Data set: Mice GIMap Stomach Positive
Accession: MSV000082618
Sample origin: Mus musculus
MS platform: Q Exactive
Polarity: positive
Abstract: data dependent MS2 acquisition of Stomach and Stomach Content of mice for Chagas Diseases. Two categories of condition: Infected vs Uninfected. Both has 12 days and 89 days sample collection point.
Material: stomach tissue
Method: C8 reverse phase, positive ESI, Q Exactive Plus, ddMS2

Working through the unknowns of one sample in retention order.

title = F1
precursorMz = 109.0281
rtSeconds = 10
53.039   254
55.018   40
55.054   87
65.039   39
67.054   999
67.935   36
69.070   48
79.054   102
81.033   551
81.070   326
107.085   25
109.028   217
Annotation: Composition C6H5O2+; not identified further.

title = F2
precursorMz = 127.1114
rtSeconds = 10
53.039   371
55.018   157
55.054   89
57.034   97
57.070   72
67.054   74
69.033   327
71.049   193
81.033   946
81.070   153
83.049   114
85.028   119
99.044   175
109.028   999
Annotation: Ion C8H15O+, likely [M+H]+ of C8H14O; structure open.

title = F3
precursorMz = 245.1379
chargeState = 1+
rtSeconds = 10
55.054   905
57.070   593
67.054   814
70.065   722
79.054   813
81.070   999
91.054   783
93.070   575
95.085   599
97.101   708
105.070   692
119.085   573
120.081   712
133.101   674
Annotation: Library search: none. No formula scored well. Low-mass fragments fit 120.081 C8H10N+, 97.101 C7H13+, 95.085 C7H11+, 93.070 C7H9+, 81.070 C6H9+, 79.054 C6H7+, 70.065 C4H8N+, 67.054 C5H7+, 57.070 C4H9+, 55.054 C4H7+. Commonly read as 120.081 (phenylalanine immonium), 70.065 (proline immonium), though other structures fit.
